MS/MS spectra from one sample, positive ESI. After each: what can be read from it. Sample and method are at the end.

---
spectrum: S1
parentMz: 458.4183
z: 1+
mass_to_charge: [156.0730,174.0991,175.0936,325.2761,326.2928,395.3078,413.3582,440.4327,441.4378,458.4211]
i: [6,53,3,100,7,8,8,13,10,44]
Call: Ion formula C27H56NO4+; adduct and structure open. A better scan would help confirm this. Some main peaks are unassigned, so the spectrum may be mixed. Retention 35.9 min.

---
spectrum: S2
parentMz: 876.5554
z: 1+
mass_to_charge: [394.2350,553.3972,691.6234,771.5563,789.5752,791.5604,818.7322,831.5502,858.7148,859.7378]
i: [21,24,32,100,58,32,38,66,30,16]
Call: Ion formula probably C45H83NO13P+. Another ion of the same compound would help confirm this. Retention 36.1 min.

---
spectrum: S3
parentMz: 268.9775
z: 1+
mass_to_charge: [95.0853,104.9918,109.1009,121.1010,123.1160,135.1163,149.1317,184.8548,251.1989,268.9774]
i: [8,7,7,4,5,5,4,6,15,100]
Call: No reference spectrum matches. Formula: undetermined. Retention 36.1 min.

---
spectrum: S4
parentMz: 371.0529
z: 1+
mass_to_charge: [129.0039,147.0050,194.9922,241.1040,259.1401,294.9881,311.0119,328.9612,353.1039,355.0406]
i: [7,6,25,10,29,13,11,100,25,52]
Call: Likely metal adduct ion. A better scan would help confirm this. Estimated probability 0.76. Retention 36.5 min.

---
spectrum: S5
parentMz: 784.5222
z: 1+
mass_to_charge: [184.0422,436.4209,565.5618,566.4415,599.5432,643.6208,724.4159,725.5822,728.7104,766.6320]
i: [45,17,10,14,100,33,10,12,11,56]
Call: Ion formula probably C48H70N3O6+. Another ion of the same compound would help confirm this. Some main peaks are unassigned, so the spectrum may be mixed. Retention 36.9 min.

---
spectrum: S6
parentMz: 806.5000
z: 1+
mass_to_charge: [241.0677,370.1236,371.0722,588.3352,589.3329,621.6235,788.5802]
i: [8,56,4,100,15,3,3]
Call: Ion formula probably C48H69N3NaO6+. A better scan would help confirm this. Retention 36.9 min.

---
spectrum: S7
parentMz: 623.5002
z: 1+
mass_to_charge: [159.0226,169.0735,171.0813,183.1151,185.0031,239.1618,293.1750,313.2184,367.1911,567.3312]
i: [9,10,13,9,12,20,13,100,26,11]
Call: Ion formula C41H67O4+; adduct and structure open. A better scan would help confirm this. Retention 37.0 min.

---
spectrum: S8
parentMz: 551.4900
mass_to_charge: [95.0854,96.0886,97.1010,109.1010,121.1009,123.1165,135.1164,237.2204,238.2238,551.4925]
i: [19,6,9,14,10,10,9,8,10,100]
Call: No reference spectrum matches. Formula: undetermined. Small ions: 135.1164 C10H15+, 123.1165 C9H15+, 121.1009 C9H13+, 109.1010 C8H13+, 97.1010 C7H13+, 95.0854 C7H11+. Retention 37.5 min.

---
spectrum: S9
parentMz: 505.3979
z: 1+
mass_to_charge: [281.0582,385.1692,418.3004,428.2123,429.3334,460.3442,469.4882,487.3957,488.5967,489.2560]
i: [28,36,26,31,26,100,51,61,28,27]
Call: Ion formula probably C30H53N2O4+. A better scan would help confirm this. Some main peaks are unassigned, so the spectrum may be mixed. Retention 37.8 min.

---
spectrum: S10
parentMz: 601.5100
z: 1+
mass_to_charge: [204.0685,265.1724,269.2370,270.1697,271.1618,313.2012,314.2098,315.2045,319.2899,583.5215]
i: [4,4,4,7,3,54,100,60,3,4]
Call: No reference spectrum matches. Tentative formulas, best first: C34H69N2O6+ (62% of fragment height). Retention 37.8 min.

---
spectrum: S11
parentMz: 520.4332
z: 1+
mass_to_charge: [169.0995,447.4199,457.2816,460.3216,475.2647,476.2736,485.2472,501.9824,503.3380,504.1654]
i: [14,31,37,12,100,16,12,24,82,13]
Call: Ion formula probably C32H58NO4+. A better scan would help confirm this. Some main peaks are unassigned, so the spectrum may be mixed. Retention 38.3 min.

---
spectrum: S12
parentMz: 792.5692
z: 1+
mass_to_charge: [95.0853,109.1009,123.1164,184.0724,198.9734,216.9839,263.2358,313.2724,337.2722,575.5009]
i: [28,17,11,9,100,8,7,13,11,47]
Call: Ion formula probably C42H83NO10P+. Estimated probability 0.62. Retention 38.3 min.
Peak formulas, by exact mass: 95.0853 = C7H11+; 109.1009 = C8H13+; 123.1164 = C9H15+; 184.0724 = C5H15NO4P+; 263.2358 = C18H31O+; 313.2724 = C19H37O3+; 337.2722 = C21H37O3+; 575.5009 = C37H67O4+

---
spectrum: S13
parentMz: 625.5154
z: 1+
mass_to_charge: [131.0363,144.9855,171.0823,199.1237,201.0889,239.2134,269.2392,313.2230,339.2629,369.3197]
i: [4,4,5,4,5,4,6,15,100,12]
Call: Ion formula C41H69O4+; adduct and structure open. A better scan would help confirm this. Some main peaks are unassigned, so the spectrum may be mixed. Retention 38.5 min.

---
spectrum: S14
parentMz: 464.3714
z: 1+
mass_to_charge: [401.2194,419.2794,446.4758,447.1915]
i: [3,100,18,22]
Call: Ion formula probably C28H50NO4+. A better scan would help confirm this. Some main peaks are unassigned, so the spectrum may be mixed. Retention 38.9 min.

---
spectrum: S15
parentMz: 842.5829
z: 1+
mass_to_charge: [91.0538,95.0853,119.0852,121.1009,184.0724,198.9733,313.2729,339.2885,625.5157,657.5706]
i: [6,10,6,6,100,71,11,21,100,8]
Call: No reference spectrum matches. Formula: undetermined. Small ions: 121.1009 C9H13+, 119.0852 C9H11+, 95.0853 C7H11+, 91.0538 C7H7+. Retention 38.9 min.

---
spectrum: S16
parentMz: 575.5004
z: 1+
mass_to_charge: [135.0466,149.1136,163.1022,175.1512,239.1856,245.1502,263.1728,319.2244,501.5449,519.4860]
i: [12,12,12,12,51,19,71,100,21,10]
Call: Ion formula probably C37H67O4+. A better scan would help confirm this. Retention 39.1 min.

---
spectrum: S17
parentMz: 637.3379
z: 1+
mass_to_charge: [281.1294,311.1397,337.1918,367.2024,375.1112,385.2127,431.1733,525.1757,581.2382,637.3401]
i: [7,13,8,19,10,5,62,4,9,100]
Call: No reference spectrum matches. Tentative formulas, best first: C34H55O7P2+ (87% of fragment height). Retention 39.6 min.

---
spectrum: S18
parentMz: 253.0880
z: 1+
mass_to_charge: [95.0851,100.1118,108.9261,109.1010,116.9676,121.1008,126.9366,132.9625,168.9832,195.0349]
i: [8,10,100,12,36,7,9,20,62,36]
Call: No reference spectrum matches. Formula: undetermined. Small ions: 121.1008 C9H13+, 109.1010 C8H13+, 95.0851 C7H11+. Retention 39.7 min.

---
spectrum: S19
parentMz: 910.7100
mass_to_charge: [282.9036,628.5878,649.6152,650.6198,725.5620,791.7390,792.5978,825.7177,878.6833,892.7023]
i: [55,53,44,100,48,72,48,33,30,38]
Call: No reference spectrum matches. Formula: undetermined. Mass differences fit H2O to 892.7023, CH4O to 878.6833. Retention 39.8 min.

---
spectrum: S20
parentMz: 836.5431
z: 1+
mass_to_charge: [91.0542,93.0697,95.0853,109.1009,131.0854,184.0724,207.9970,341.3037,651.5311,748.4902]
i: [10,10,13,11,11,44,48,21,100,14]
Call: Ion formula probably C46H79NO10P+. Class: Glycerophospholipids. A better scan would help confirm this. Estimated probability 0.86. Retention 39.9 min.
Peak formulas, by exact mass: 91.0542 = C7H7+; 93.0697 = C7H9+; 95.0853 = C7H11+; 109.1009 = C8H13+; 131.0854 = C10H11+; 184.0724 = C5H15NO4P+; 341.3037 = C21H41O3+; 748.4902 = C42H71NO8P+ loss of C4H8O2

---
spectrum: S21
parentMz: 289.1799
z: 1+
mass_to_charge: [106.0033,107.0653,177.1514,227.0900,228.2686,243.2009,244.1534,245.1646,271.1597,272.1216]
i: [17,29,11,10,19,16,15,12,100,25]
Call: Ion formula probably C18H25O3+. A better scan would help confirm this. Some main peaks are unassigned, so the spectrum may be mixed. Retention 40.1 min.

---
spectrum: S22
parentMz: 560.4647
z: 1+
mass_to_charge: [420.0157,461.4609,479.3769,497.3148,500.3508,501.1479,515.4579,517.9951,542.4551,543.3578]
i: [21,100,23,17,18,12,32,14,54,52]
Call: Ion formula probably C35H62NO4+. Retention 40.7 min.

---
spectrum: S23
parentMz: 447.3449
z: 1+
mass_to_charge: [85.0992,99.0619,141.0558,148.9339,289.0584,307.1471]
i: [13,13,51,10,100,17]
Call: Ion formula probably C28H47O4+. Some main peaks are unassigned, so the spectrum may be mixed. Retention 41.2 min.

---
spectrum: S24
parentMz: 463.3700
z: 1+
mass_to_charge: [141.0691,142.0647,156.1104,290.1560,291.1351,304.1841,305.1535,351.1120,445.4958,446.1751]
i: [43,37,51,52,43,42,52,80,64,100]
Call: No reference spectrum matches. Formula: undetermined. Small ions: 142.0647 C10H8N+, 141.0691 C11H9+. Retention 41.3 min.

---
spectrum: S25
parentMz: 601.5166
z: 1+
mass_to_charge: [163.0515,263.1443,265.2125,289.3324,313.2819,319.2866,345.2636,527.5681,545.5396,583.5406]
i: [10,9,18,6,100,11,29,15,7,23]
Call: Ion formula probably C39H69O4+. A better scan would help confirm this. Some main peaks are unassigned, so the spectrum may be mixed. Retention 41.6 min.

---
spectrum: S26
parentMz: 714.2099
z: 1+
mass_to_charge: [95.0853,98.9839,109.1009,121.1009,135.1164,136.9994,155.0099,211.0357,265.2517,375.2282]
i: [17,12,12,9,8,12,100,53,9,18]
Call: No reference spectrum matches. Formula: undetermined. Small ions: 135.1164 C10H15+, 121.1009 C9H13+, 109.1009 C8H13+, 95.0853 C7H11+. Retention 41.6 min.

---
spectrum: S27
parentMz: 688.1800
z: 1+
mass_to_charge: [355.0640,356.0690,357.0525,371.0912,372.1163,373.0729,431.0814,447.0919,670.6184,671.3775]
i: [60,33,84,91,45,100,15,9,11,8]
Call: Likely siloxane background ion. A better scan would help confirm this. Estimated probability 0.93. Retention 41.9 min.

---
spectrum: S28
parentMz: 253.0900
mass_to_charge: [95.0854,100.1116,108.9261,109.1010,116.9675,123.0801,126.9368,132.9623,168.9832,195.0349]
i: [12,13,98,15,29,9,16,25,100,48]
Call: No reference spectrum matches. Formula: undetermined. Small ions: 123.0801 C8H11O+, 109.1010 C8H13+, 95.0854 C7H11+. Retention 42.0 min.

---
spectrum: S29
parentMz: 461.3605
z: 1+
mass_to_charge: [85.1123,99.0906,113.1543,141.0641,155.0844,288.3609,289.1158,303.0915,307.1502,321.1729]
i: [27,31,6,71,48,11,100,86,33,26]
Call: Ion formula probably C29H49O4+. Another ion of the same compound would help confirm this. Some main peaks are unassigned, so the spectrum may be mixed. Retention 42.0 min.

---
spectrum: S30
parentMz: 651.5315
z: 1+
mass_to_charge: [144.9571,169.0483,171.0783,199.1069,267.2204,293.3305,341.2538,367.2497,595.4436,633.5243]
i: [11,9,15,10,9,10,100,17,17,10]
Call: Ion formula C43H71O4+; adduct and structure open. A better scan would help confirm this. Some main peaks are unassigned, so the spectrum may be mixed. Retention 42.2 min.

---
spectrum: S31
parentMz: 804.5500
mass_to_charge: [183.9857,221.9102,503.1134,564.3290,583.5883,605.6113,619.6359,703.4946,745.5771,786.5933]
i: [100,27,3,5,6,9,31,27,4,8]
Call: Ion formula probably C46H79NO8P+. Some main peaks are unassigned, so the spectrum may be mixed. Retention 42.4 min.

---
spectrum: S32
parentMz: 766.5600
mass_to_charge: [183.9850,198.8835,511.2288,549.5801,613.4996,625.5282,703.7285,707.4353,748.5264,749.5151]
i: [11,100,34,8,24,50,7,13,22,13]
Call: Ion formula probably C40H81NO10P+. A better scan would help confirm this. Some main peaks are unassigned, so the spectrum may be mixed. Retention 43.4 min.

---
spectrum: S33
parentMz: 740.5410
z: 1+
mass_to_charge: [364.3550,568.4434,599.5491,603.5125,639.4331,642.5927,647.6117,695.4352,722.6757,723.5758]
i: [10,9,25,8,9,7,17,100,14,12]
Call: Ion formula probably C38H79NO10P+. Some main peaks are unassigned, so the spectrum may be mixed. Retention 43.4 min.

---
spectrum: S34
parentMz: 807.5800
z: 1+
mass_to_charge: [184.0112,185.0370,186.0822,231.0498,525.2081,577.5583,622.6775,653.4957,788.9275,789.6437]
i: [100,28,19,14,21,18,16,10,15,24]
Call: Probably PC 34:2;O2, C42H80NO10P, as [M+NH4]+. A better scan would help confirm this. Estimated probability 0.74. Retention 43.7 min.
Peak formulas, by exact mass: 184.0112 = C6H4N2O5+•; 231.0498 = C9H11O7+

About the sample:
Sample origin: Mus musculus
Acquired on: LTQ Orbitrap Velos
Time: 2 days
Method: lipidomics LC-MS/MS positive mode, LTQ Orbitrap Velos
Material: lung
Title: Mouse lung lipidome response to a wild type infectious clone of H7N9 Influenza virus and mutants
Keywords: omics, lipidomics, H7N9
